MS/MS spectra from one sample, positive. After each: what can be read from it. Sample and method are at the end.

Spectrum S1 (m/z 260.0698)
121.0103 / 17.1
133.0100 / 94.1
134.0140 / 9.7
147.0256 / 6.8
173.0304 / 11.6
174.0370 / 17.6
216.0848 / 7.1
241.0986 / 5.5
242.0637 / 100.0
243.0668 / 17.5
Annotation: Ranked ion formulas (unconfirmed): C14H14NO2S+ (score 0.17, explains 79%). Elutes at 2.2 min.

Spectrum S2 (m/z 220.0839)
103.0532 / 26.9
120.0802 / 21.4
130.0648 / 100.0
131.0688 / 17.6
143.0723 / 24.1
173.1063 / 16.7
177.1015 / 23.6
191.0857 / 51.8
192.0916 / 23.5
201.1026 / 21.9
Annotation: Fragments with one fitting formula: 130.0648 C9H8N+. Elutes at 2.0 min.

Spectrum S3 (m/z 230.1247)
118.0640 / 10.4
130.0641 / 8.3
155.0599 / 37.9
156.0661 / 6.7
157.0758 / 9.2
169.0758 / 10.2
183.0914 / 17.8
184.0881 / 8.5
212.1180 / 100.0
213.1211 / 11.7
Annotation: Ranked ion formulas (unconfirmed): C13H16N3O+ (score 0.75, explains 87%). The first would be C13H15N3O as [M+H]+. If C13H16N3O+: peaks explained: 212.1180 C13H14N3+, 183.0914 C12H11N2+, 169.0758 C11H9N2+, 157.0758 C10H9N2+, 155.0599 C10H7N2+, 130.0641 C9H8N+, 118.0640 C8H8N+. Elutes at 1.9 min.

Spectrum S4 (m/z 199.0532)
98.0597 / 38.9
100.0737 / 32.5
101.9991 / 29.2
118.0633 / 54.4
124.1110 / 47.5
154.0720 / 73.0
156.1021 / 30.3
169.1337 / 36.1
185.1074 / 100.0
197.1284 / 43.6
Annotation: Unknown. Elutes at 2.3 min.

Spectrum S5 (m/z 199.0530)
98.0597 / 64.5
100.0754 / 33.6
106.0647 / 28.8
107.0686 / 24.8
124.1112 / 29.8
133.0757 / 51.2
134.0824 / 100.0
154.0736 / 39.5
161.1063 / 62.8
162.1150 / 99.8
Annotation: Not annotated. Elutes at 1.8 min.

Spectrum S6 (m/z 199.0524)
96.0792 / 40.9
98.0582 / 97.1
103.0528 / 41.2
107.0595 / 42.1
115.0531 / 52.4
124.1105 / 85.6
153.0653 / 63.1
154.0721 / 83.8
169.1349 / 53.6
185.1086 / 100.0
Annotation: Not annotated. Elutes at 2.3 min.

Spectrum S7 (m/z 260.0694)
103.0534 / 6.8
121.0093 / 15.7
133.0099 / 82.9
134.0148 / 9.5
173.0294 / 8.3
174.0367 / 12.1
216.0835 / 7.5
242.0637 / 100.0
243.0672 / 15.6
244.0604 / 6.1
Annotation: Ranked ion formulas (unconfirmed): C14H14NO2S+ (score 0.23, explains 89%). Elutes at 2.1 min.

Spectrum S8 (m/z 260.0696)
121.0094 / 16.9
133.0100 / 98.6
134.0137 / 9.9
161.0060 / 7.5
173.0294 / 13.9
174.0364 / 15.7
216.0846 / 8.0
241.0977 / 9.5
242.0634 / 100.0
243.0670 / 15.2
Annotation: Ranked ion formulas (unconfirmed): C14H14NO2S+ (score 0.29, explains 92%). Elutes at 2.2 min.

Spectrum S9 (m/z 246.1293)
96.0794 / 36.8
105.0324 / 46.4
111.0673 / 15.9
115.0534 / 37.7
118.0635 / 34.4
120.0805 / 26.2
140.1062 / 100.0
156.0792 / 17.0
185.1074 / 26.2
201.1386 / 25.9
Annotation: Best ion formula, uncertain: C15H20NS+. This spectrum alone may not be enough to confirm it. Much of the strong signal is not assigned to this ion. Elutes at 1.9 min.

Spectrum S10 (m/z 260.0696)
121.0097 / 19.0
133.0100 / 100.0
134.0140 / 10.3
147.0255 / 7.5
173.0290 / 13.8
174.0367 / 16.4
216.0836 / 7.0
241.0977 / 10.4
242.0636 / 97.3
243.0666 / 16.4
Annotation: Ranked ion formulas (unconfirmed): C14H14NO2S+ (score 0.10, explains 86%). Elutes at 2.2 min.

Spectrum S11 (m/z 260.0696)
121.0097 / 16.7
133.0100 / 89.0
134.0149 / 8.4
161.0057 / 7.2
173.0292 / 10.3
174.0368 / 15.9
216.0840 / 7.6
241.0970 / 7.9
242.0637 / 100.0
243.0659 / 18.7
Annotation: Ranked ion formulas (unconfirmed): C14H14NO2S+ (score 0.11, explains 83%). Elutes at 2.1 min.

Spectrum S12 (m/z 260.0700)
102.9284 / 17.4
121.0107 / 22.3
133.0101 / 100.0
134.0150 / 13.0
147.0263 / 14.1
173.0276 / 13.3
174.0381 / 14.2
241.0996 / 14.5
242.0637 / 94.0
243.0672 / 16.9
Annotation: Ranked ion formulas (unconfirmed): C14H14NO2S+ (score 0.30, explains 82%). Elutes at 2.1 min.

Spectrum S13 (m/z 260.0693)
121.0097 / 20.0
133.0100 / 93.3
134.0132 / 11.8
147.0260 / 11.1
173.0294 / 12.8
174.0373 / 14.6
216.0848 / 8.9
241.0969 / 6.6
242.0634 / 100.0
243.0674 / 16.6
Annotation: Ranked ion formulas (unconfirmed): C14H14NO2S+ (score 0.29, explains 90%). Elutes at 2.2 min.

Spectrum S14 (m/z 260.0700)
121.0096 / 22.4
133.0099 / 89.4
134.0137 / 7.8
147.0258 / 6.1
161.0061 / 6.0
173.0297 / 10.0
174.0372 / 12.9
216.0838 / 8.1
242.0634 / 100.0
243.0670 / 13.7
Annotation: Ranked ion formulas (unconfirmed): C14H14NO2S+ (score 0.51, explains 94%). If C14H14NO2S+: fragment formulas: 242.0634 C14H12NOS+, 216.0838 C13H14NS+, 174.0372 C10H8NS+, 161.0061 C9H5OS+, 147.0258 C9H7S+, 133.0099 C8H5S+, 121.0096 C7H5S+. Elutes at 2.3 min.

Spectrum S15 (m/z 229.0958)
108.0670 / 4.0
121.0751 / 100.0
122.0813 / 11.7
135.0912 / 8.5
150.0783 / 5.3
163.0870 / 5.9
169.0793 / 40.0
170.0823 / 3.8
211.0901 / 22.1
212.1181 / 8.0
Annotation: Best ion formula, uncertain: C13H13N2O2+. Confidence 0.63. Elutes at 1.7 min.
Peaks: 121.0751 = C7H9N2+; 163.0870 = C9H11N2O+

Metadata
Source: Photorhabdus or Xenorhabdus
Acquired on: impact
Preparation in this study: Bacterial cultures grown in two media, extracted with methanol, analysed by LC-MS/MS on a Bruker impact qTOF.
Method: Bruker impact qTOF LC-MS/MS
Material: bacterial culture extract
Extract: methanol
Title: PhotoXeno Thai screen
